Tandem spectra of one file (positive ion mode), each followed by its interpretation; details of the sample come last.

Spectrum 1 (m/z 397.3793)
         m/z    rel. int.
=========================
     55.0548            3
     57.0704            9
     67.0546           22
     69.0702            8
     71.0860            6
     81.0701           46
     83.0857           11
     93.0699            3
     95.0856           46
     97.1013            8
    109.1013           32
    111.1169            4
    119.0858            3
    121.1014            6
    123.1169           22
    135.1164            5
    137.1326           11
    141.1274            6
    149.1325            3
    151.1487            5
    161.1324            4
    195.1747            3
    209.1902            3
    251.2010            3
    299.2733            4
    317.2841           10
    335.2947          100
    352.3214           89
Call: Ranked ion formulas (unconfirmed): C24H49N2O2+, score 0.27. Mass differences fit C2H7N to 352.3214. Small ions: 141.1274 C9H17O+, 137.1326 C10H17+, 123.1169 C9H15+, 121.1014 C9H13+, 109.1013 C8H13+, 97.1013 C7H13+, 95.0856 C7H11+, 83.0857 C6H11+, 81.0701 C6H9+, 71.0860 C5H11+, 69.0702 C5H9+, 67.0546 C5H7+, 57.0704 C4H9+. Retention time: 9.9 min.

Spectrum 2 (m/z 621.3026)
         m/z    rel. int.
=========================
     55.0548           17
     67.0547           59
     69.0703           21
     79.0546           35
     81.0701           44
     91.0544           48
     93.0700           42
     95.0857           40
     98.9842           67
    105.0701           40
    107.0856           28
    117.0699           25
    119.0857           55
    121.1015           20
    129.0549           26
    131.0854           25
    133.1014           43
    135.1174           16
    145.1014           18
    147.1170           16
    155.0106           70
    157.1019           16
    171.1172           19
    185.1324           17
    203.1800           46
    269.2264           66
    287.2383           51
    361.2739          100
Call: Tentatively the lipid LPI 20:4 (C29H49O12P, [M+H]+). Retention time: 9.9 min.
Peaks: 361.2739 = C23H37O3+; 287.2383 = C20H31O+; 269.2264 = C20H29+; 203.1800 = C15H23+; 185.1324 = C14H17+; 171.1172 = C13H15+; 157.1019 = C12H13+; 155.0106 = C3H8O5P+; 147.1170 = C11H15+; 145.1014 = C11H13+; 135.1174 = C10H15+; 133.1014 = C10H13+; 131.0854 = C10H11+; 129.0549 = C6H9O3+; 121.1015 = C9H13+; 119.0857 = C9H11+; 117.0699 = C9H9+; 107.0856 = C8H11+; 105.0701 = C8H9+; 98.9842 = H4O4P+; 95.0857 = C7H11+; 93.0700 = C7H9+; 91.0544 = C7H7+; 81.0701 = C6H9+; 79.0546 = C6H7+; 69.0703 = C5H9+; 67.0547 = C5H7+; 55.0548 = C4H7+

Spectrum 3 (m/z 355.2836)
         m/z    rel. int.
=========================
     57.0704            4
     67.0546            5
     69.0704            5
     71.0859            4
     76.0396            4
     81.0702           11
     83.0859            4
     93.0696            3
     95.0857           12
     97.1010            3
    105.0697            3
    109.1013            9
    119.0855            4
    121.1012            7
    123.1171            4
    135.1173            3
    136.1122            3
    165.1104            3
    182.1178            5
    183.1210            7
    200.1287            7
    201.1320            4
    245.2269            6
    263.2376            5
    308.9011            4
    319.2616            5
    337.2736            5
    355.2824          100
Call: Mass differences fit H2O to 337.2736, 2 H2O to 319.2616. Small ions: 136.1122 C9H14N+, 135.1173 C10H15+, 123.1171 C9H15+, 121.1012 C9H13+, 119.0855 C9H11+, 109.1013 C8H13+, 105.0697 C8H9+, 97.1010 C7H13+, 95.0857 C7H11+, 93.0696 C7H9+, 83.0859 C6H11+, 81.0702 C6H9+, 76.0396 C2H6NO2+, 71.0859 C5H11+, 69.0704 C5H9+, 67.0546 C5H7+, 57.0704 C4H9+. Retention time: 9.8 min.

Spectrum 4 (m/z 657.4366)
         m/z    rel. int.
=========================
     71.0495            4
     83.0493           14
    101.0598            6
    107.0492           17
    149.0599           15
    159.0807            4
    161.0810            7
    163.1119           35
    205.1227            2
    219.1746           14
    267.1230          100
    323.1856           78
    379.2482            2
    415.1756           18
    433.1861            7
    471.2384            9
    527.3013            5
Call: Tentatively CC(C)(C)c1cc(CCC(=O)OCC(CO)(CO)COC(=O)CCc2cc(C(C)(C)C)c(O)c(C(C)(C)C)c2)cc(C(C)(C)C)c1O (C39H60O8, [M+H]+). Class: Benzene and substituted derivatives. Retention time: 10.1 min.
Possible structures for C39H60O8 [M+H]+ (probability): 62% CC(C)(C)c1cc(CCC(=O)OCC(CO)(CO)COC(=O)CCc2cc(C(C)(C)C)c(O)c(C(C)(C)C)c2)cc(C(C)(C)C)c1O; 7% CC(C)(C)c1cc(CCC(=O)OCC(C)(COC(=O)CCc2cc(C(C)(C)C)c(O)c(C(C)(C)C)c2)C(O)O)cc(C(C)(C)C)c1O; 31% something else
Peaks: 527.3013 = C31H43O7+; 471.2384 = C27H35O7+; 433.1861 = C23H29O8+; 415.1756 = C23H27O7+; 323.1856 = C18H27O5+; 267.1230 = C14H19O5+; 219.1746 = C15H23O+; 163.1119 = C11H15O+; 161.0810 = C7H13O4+; 149.0599 = C9H9O2+; 107.0492 = C7H7O+; 101.0598 = C5H9O2+; 83.0493 = C5H7O+

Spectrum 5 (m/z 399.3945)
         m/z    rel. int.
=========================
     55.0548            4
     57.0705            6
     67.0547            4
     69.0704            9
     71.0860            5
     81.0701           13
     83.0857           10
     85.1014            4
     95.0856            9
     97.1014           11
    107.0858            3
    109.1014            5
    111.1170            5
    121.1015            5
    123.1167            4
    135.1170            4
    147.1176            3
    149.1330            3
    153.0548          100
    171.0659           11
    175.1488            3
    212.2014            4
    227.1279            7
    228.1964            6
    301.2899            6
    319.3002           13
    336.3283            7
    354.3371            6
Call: Small ions: 153.0548 C8H9O3+, 121.1015 C9H13+, 111.1170 C8H15+, 109.1014 C8H13+, 97.1014 C7H13+, 95.0856 C7H11+, 83.0857 C6H11+, 81.0701 C6H9+, 71.0860 C5H11+, 69.0704 C5H9+, 57.0705 C4H9+. Retention time: 10.1 min.

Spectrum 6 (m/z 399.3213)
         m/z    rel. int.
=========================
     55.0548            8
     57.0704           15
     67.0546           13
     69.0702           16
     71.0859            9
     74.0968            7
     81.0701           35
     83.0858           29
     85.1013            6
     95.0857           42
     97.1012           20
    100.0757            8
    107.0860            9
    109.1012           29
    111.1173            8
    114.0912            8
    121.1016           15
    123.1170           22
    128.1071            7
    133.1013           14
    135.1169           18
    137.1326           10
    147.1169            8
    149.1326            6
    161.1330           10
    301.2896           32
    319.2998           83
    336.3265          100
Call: Ranked ion formulas (unconfirmed): C22H43N2O4+, score 0.53. Top candidate: [M+H]+ of C22H42N2O4. If C22H43N2O4+: peaks explained: 161.1330 C12H17+, 149.1326 C11H17+, 147.1169 C11H15+, 137.1326 C10H17+, 135.1169 C10H15+, 133.1013 C10H13+, 128.1071 C7H14NO+, 123.1170 C9H15+, 121.1016 C9H13+, 114.0912 C6H12NO+, 111.1173 C8H15+, 109.1012 C8H13+, 107.0860 C8H11+, 100.0757 C5H10NO+, 97.1012 C7H13+, 95.0857 C7H11+, 85.1013 C6H13+, 83.0858 C6H11+, 81.0701 C6H9+, 74.0968 C4H12N+, 71.0859 C5H11+, 69.0702 C5H9+, 67.0546 C5H7+, 57.0704 C4H9+, 55.0548 C4H7+. Retention time: 9.7 min.

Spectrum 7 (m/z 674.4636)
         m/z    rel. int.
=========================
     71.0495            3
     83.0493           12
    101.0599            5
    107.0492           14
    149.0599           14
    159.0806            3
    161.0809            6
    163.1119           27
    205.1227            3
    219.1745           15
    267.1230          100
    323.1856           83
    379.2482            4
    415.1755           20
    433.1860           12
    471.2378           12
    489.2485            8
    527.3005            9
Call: Likely CC(C)(C)c1cc(CCC(=O)OCC(CO)(CO)COC(=O)CCc2cc(C(C)(C)C)c(O)c(C(C)(C)C)c2)cc(C(C)(C)C)c1O (C39H60O8, [M+NH4]+). Class: Benzene and substituted derivatives. Retention time: 10.1 min.
Possible structures for C39H60O8 [M+NH4]+ (probability): 77% CC(C)(C)c1cc(CCC(=O)OCC(CO)(CO)COC(=O)CCc2cc(C(C)(C)C)c(O)c(C(C)(C)C)c2)cc(C(C)(C)C)c1O; 23% something else
Peaks: 489.2485 = C27H37O8+; 433.1860 = C23H29O8+; 323.1856 = C18H27O5+; 267.1230 = C14H19O5+; 219.1745 = C15H23O+; 163.1119 = C11H15O+; 161.0809 = C7H13O4+; 149.0599 = C9H9O2+; 107.0492 = C7H7O+ hydroxybenzyl; 101.0599 = C5H9O2+; 83.0493 = C5H7O+

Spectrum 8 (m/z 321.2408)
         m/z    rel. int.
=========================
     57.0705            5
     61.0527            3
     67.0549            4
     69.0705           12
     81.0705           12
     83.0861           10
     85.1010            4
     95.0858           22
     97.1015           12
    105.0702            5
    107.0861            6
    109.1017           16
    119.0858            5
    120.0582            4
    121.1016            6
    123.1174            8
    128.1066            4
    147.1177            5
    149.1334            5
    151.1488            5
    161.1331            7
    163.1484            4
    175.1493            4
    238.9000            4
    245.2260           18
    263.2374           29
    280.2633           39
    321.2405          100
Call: Likely formula C18H34O3 ([M+Na]+, ion C18H34NaO3+). Class: Fatty Acyls. Another ion of the same compound would help confirm this. Retention time: 9.8 min.
Peaks: 321.2405 = precursor; 263.2374 = C18H31O+; 245.2260 = C18H29+; 175.1493 = C13H19+; 163.1484 = C12H19+; 161.1331 = C12H17+; 151.1488 = C11H19+; 149.1334 = C11H17+; 147.1177 = C11H15+; 123.1174 = C9H15+; 121.1016 = C9H13+; 119.0858 = C9H11+; 109.1017 = C8H13+; 107.0861 = C8H11+; 105.0702 = C8H9+; 97.1015 = C7H13+; 95.0858 = C7H11+; 85.1010 = C6H13+; 83.0861 = C6H11+; 81.0705 = C6H9+; 69.0705 = C5H9+; 67.0549 = C5H7+; 57.0705 = C4H9+

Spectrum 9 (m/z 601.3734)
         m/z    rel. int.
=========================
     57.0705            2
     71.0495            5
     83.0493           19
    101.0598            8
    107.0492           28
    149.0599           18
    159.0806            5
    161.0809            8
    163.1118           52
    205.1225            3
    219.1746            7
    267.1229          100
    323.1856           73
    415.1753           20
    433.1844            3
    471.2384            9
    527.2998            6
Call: Ion formula probably C35H53O8+. Retention time: 10.1 min.
Possible structures for C35H52O8 [M+H]+ (probability): 16% CC(C)(C)c1cc(CCC(=O)OCC(CO)(CO)COC(=O)CCc2cc(C(C)(C)C)c(O)c(C(C)(C)C)c2)ccc1O (in silico); 84% something else
Peaks: 527.2998 = C31H43O7+; 471.2384 = C27H35O7+; 415.1753 = C23H27O7+; 323.1856 = C18H27O5+; 267.1229 = C14H19O5+; 219.1746 = C15H23O+; 163.1118 = C11H15O+; 161.0809 = C7H13O4+; 159.0806 = C11H11O+; 149.0599 = C9H9O2+; 107.0492 = C7H7O+; 101.0598 = C5H9O2+; 83.0493 = C5H7O+; 71.0495 = C4H7O+

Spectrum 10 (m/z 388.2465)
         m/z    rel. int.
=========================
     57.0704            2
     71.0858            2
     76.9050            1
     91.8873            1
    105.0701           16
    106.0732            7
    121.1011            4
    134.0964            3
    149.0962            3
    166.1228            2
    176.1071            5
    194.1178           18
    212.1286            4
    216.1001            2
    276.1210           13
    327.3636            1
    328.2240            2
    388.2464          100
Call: Ion formula probably C21H35NNaO4+. Retention time: 9.9 min.
Peaks: 388.2464 = precursor; 328.2240 = C19H31NNaO2+; 276.1210 = C13H19NNaO4+; 216.1001 = C11H15NNaO2+; 212.1286 = C11H18NO3+; 194.1178 = C11H16NO2+; 176.1071 = C11H14NO+; 166.1228 = C10H16NO+; 149.0962 = C10H13O+; 134.0964 = C9H12N+; 121.1011 = C9H13+; 105.0701 = C8H9+; 71.0858 = C5H11+; 57.0704 = C4H9+

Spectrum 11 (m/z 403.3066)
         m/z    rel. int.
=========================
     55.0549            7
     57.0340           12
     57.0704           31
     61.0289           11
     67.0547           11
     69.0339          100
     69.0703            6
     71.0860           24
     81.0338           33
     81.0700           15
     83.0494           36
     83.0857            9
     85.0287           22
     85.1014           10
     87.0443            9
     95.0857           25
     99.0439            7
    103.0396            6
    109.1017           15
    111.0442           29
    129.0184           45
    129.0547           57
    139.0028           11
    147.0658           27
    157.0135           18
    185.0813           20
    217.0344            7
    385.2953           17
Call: Tentatively Span 40, CCCCCCCCCCCCCCCC(=O)OCC(O)C1OCC(O)C1O or a related isomer (C22H42O6, [M+H]+). Class: Fatty Acyls. Retention time: 9.9 min.
Possible structures (probability): 65% Span 40, CCCCCCCCCCCCCCCC(=O)OCC(O)C1OCC(O)C1O as [M+H]+; 7% CCCCCCCCCCCCCCCC(=O)OC(C(O)CO)C(O)C(O)CO as [M+H-H2O]+; 6% CCCCCCCCCCCCCCCC(=O)OC(CO)C(O)C(O)C(O)CO as [M+H-H2O]+; 5% 2,3,4,5,6-pentahydroxyhexyl hexadecanoate, CCCCCCCCCCCCCCCC(=O)OCC(O)C(O)C(O)C(O)CO as [M+H-H2O]+; 4% CCCCCCCCCCCCCCCC(=O)OC(CO)C1OCC(O)C1O as [M+H]+; 13% something else
Peaks: 385.2953 = C22H41O5+; 185.0813 = C9H13O4+; 147.0658 = C6H11O4+; 129.0547 = C6H9O3+; 129.0184 = C5H5O4+; 111.0442 = C6H7O2+; 109.1017 = C8H13+; 103.0396 = C4H7O3+; 99.0439 = C5H7O2+; 95.0857 = C7H11+; 87.0443 = C4H7O2+; 85.1014 = C6H13+; 85.0287 = C4H5O2+; 83.0857 = C6H11+; 83.0494 = C5H7O+; 81.0700 = C6H9+; 81.0338 = C5H5O+; 71.0860 = C5H11+; 69.0703 = C5H9+; 69.0339 = C4H5O+; 67.0547 = C5H7+; 61.0289 = C2H5O2+; 57.0704 = C4H9+; 57.0340 = C3H5O+; 55.0549 = C4H7+

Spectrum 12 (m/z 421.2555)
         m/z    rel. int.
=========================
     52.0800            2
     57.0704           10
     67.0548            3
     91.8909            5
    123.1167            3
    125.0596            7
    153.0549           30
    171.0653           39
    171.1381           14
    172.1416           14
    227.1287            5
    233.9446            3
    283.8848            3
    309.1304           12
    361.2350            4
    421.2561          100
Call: Likely formula C22H38O6 ([M+Na]+, ion C22H38NaO6+). Retention time: 10.2 min.
Peaks: 421.2561 = precursor; 361.2350 = C20H34NaO4+; 309.1304 = C14H22NaO6+; 227.1287 = C12H19O4+; 171.1381 = C10H19O2+; 171.0653 = C8H11O4+; 153.0549 = C8H9O3+; 125.0596 = C7H9O2+; 123.1167 = C9H15+; 67.0548 = C5H7+; 57.0704 = C4H9+

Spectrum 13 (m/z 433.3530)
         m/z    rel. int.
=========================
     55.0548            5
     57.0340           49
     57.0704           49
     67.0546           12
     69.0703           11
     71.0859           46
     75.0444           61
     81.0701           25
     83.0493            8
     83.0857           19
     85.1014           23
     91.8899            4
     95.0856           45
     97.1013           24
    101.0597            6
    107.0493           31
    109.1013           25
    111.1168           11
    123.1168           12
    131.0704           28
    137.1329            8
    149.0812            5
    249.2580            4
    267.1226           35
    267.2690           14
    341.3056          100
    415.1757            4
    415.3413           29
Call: Tentatively 3-(2,3-Dihydroxypropoxy)-2-hydroxypropyl stearate, CCCCCCCCCCCCCCCCCC(=O)OCC(O)COCC(O)CO or a related isomer (C24H48O6, [M+H]+). Class: Glycerolipids. Retention time: 10.2 min.
Possible structures for C24H48O6 [M+H]+ (probability): 58% 3-(2,3-Dihydroxypropoxy)-2-hydroxypropyl stearate, CCCCCCCCCCCCCCCCCC(=O)OCC(O)COCC(O)CO; 7% [2-(2,3-dihydroxypropoxy)-3-hydroxypropyl] octadecanoate, CCCCCCCCCCCCCCCCCC(=O)OCC(CO)OCC(O)CO; 6% CCCCCCCCCCCCCCCCCC(=O)OC(CO)COCC(O)CO; 3% CC(C)CCCCCCCCCCCCCCC(=O)OCC(O)COCC(O)CO; 26% something else
Peaks: 415.3413 = C24H47O5+; 341.3056 = C21H41O3+; 267.2690 = C18H35O+; 149.0812 = C6H13O4+; 137.1329 = C10H17+; 131.0704 = C6H11O3+; 123.1168 = C9H15+; 111.1168 = C8H15+; 109.1013 = C8H13+; 107.0493 = C7H7O+; 101.0597 = C5H9O2+; 97.1013 = C7H13+; 95.0856 = C7H11+; 85.1014 = C6H13+; 83.0857 = C6H11+; 83.0493 = C5H7O+; 81.0701 = C6H9+; 75.0444 = C3H7O2+; 71.0859 = C5H11+; 69.0703 = C5H9+; 67.0546 = C5H7+; 57.0704 = C4H9+; 57.0340 = C3H5O+; 55.0548 = C4H7+

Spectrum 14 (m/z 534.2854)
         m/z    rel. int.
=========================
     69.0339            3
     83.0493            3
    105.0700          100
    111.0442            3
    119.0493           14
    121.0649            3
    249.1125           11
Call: Ranked ion formulas (unconfirmed): C32H40NO6+, score 0.81. If C32H40NO6+: main product ions: 249.1125 C14H17O4+, 119.0493 C8H7O+, 105.0700 C8H9+. Retention time: 9.9 min.

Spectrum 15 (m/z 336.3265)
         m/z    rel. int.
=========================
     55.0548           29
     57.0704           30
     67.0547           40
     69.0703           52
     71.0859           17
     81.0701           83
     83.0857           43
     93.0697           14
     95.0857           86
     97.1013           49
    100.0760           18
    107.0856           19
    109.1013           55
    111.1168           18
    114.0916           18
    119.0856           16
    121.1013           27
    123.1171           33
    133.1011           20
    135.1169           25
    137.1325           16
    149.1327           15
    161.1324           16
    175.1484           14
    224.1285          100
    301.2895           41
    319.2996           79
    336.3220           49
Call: The ion is C22H42NO+. Retention time: 10.1 min.
Peaks: 319.2996 = C22H39O+; 301.2895 = C22H37+; 175.1484 = C13H19+; 161.1324 = C12H17+; 149.1327 = C11H17+; 137.1325 = C10H17+; 135.1169 = C10H15+; 133.1011 = C10H13+; 123.1171 = C9H15+; 121.1013 = C9H13+; 119.0856 = C9H11+; 114.0916 = C6H12NO+; 111.1168 = C8H15+; 109.1013 = C8H13+; 107.0856 = C8H11+; 100.0760 = C5H10NO+; 97.1013 = C7H13+; 95.0857 = C7H11+; 93.0697 = C7H9+; 83.0857 = C6H11+; 81.0701 = C6H9+; 71.0859 = C5H11+; 69.0703 = C5H9+; 67.0547 = C5H7+; 57.0704 = C4H9+; 55.0548 = C4H7+

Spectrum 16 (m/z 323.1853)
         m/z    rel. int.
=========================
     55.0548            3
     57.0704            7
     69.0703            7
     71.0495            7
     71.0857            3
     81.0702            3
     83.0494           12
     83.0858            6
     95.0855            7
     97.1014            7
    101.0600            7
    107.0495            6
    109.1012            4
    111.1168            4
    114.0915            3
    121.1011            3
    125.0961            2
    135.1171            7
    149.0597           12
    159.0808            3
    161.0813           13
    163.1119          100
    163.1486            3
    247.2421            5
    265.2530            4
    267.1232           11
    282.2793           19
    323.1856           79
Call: Ranked ion formulas (unconfirmed): C18H27O5+, score 0.65. If C18H27O5+: main product ions: 267.1232 C14H19O5+, 163.1119 C11H15O+, 161.0813 C7H13O4+, 149.0597 C9H9O2+, 135.1171 C10H15+, 111.1168 C8H15+, 107.0495 C7H7O+, 101.0600 C5H9O2+, 97.1014 C7H13+, 95.0855 C7H11+, 83.0858 C6H11+, 83.0494 C5H7O+, 71.0495 C4H7O+, 69.0703 C5H9+, 57.0704 C4H9+. Mass differences fit C4H8 to 267.1232. Retention time: 10.2 min.

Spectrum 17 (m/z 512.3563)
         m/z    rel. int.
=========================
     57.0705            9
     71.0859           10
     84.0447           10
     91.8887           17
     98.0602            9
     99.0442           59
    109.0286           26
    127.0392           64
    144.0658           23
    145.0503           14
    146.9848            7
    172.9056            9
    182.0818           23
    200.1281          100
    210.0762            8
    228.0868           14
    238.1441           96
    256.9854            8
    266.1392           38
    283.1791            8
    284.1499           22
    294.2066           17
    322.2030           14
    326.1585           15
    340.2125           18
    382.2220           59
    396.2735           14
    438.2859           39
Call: Ion formula probably C28H50NO7+. Retention time: 10.1 min.
Peaks: 438.2859 = C24H40NO6+; 396.2735 = C22H38NO5+; 382.2220 = C20H32NO6+; 340.2125 = C18H30NO5+; 294.2066 = C17H28NO3+; 284.1499 = C14H22NO5+; 266.1392 = C14H20NO4+; 238.1441 = C13H20NO3+; 228.0868 = C10H14NO5+; 210.0762 = C10H12NO4+; 200.1281 = C10H18NO3+; 182.0818 = C9H12NO3+; 145.0503 = C6H9O4+; 144.0658 = C6H10NO3+; 127.0392 = C6H7O3+; 109.0286 = C6H5O2+; 99.0442 = C5H7O2+; 98.0602 = C5H8NO+; 84.0447 = C4H6NO+; 71.0859 = C5H11+; 57.0705 = C4H9+

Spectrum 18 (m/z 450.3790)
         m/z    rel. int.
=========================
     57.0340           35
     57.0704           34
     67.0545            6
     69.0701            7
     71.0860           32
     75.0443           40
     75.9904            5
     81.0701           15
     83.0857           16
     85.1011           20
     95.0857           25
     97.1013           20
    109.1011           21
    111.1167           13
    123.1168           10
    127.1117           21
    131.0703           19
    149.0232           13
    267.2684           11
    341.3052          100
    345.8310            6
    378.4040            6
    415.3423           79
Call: Tentatively 3-(2,3-Dihydroxypropoxy)-2-hydroxypropyl stearate, CCCCCCCCCCCCCCCCCC(=O)OCC(O)COCC(O)CO or a related isomer (C24H48O6, [M+NH4]+). Class: Glycerolipids. Retention time: 10.2 min.
Possible structures for C24H48O6 [M+NH4]+ (probability): 54% 3-(2,3-Dihydroxypropoxy)-2-hydroxypropyl stearate, CCCCCCCCCCCCCCCCCC(=O)OCC(O)COCC(O)CO; 9% CCCCCCCCCCCCCCCCCC(=O)OC(CO)COCC(O)CO; 5% CC(C)CCCCCCCCCCCCCCC(=O)OCC(O)COCC(O)CO; 3% [2-(2,3-dihydroxypropoxy)-3-hydroxypropyl] octadecanoate, CCCCCCCCCCCCCCCCCC(=O)OCC(CO)OCC(O)CO; 29% something else
Peaks: 415.3423 = C24H47O5+; 341.3052 = C21H41O3+; 131.0703 = C6H11O3+; 127.1117 = C8H15O+; 123.1168 = C9H15+; 111.1167 = C8H15+; 109.1011 = C8H13+; 97.1013 = C7H13+; 95.0857 = C7H11+; 85.1011 = C6H13+; 83.0857 = C6H11+; 81.0701 = C6H9+; 75.0443 = C3H7O2+; 71.0860 = C5H11+; 69.0701 = C5H9+; 67.0545 = C5H7+; 57.0704 = C4H9+; 57.0340 = C3H5O+

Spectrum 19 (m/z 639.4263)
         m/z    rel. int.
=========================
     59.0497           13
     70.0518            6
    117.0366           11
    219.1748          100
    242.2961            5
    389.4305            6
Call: Ion formula probably C39H59O7+. Retention time: 10.2 min.
Possible structures for C39H60O8 [M+H-H2O]+ (probability): 11% CC(C)(C)c1cc(CCC(=O)OCC(CO)(CO)COC(=O)CCc2cc(C(C)(C)C)c(O)c(C(C)(C)C)c2)cc(C(C)(C)C)c1O; 89% something else
Peaks: 219.1748 = C15H23O+; 59.0497 = C3H7O+

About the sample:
Sample origin: Mus musculus
MS platform: Q Exactive
Preparation in this study: Microflow LC on a Q Exactive.
Study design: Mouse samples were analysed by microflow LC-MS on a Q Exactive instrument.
Method: microflow LC, Q Exactive
Project: 07192021 samples QE data
Keywords: mouse
Repository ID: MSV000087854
